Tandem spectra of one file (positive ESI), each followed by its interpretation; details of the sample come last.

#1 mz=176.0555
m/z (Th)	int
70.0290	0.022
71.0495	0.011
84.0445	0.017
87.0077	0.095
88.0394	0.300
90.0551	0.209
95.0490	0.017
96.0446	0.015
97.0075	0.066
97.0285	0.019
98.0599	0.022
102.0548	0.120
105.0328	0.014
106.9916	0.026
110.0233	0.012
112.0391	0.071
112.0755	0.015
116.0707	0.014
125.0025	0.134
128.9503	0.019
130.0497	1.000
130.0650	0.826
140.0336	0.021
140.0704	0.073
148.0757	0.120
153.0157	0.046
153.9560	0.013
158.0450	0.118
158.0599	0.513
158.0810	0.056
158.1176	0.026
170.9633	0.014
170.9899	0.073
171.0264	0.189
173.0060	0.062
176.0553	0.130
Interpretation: Likely formula C6H9NO5 ([M+H]+, ion C6H10NO5+). Elutes at 341 s.

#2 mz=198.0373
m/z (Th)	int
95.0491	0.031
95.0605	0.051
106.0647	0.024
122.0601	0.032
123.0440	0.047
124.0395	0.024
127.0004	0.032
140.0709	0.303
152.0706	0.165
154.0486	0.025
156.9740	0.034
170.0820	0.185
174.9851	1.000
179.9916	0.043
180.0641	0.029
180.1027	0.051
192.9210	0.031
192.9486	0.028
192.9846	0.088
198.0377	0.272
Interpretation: Ion formula C6H9NNaO5+; adduct and structure open. Another ion of the same compound would help confirm this. Some main peaks are unassigned, so the spectrum may be mixed. Elutes at 342 s.

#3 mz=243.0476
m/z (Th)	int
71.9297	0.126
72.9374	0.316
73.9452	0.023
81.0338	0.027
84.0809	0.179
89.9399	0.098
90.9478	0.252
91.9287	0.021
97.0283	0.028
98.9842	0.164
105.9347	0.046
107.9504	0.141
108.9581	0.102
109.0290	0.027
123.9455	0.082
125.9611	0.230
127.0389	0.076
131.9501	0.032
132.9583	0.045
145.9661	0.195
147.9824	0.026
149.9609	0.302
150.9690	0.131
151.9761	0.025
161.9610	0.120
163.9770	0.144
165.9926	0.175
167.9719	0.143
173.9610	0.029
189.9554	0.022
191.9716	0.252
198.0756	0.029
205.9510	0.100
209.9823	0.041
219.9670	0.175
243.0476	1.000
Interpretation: Low-mass fragments fit 127.0389 C6H7O3+, 97.0283 C5H5O2+, 81.0338 C5H5O+. Elutes at 343 s.

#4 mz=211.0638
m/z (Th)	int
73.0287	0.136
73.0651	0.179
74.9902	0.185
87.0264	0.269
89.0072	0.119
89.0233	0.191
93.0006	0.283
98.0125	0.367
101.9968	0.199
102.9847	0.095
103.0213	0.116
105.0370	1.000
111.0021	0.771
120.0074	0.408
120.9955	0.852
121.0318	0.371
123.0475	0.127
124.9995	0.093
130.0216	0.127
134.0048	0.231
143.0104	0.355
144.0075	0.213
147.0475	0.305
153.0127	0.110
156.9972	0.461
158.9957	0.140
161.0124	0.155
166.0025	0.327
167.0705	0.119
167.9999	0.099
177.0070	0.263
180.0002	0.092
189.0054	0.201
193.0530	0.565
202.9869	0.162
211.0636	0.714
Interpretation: Ion formula C7H15O5S+; adduct and structure open. This scan alone may not settle the call. Elutes at 346 s.

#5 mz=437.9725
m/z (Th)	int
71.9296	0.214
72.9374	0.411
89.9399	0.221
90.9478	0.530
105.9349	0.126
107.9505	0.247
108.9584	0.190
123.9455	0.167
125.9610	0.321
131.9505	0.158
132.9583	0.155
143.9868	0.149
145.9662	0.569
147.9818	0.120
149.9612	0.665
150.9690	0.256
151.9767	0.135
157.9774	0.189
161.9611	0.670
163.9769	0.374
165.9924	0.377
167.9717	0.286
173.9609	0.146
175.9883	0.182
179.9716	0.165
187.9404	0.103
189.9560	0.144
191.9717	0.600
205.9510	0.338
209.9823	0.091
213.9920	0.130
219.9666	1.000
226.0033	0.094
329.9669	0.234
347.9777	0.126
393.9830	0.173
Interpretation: Reads as inorganic or metal-containing ion. Confidence 0.80. Elutes at 347 s.

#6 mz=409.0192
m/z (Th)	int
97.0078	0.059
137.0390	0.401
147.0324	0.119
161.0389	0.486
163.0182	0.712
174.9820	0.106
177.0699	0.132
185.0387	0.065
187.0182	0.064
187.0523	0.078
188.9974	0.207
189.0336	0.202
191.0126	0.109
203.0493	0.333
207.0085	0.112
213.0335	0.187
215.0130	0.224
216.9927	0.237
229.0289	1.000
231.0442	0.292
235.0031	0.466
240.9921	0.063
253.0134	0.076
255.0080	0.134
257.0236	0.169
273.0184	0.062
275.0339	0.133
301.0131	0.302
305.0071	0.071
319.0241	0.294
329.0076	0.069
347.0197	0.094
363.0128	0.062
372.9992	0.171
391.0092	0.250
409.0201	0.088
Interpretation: Reads as metal adduct ion. Confidence 0.76. Elutes at 348 s.

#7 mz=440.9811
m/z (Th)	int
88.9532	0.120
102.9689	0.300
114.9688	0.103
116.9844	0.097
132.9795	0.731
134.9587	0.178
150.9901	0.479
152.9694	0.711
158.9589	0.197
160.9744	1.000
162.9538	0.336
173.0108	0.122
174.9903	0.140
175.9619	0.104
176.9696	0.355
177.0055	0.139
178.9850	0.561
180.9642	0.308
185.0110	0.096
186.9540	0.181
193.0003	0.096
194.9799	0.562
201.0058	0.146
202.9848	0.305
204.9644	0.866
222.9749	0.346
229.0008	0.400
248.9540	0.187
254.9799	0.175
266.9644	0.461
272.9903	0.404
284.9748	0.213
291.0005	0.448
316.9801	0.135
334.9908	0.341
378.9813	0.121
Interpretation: Reads as inorganic or metal-containing ion. Confidence 0.80. Elutes at 348 s.

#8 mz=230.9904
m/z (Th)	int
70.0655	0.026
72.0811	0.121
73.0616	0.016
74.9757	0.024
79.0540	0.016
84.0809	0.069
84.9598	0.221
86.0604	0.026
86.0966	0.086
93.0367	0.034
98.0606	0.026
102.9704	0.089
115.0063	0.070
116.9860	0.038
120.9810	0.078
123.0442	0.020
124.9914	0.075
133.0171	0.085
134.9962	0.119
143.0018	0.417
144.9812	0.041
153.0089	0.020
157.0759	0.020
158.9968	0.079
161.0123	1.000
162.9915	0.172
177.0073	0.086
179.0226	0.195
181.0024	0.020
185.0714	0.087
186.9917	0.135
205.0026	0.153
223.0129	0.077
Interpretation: Ion formula probably C6H8KO7+. Another ion of the same compound would help confirm this. Some main peaks are unassigned, so the spectrum may be mixed. Elutes at 350 s.

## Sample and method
Species: Solanum lycopersicum
MS platform: Q Exactive
Extract: methanol-water (1:1)
Method: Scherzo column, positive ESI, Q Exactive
Material: Seedling
Time: 2 days post planting
Data set: Tomato Endophyte Positive Mode
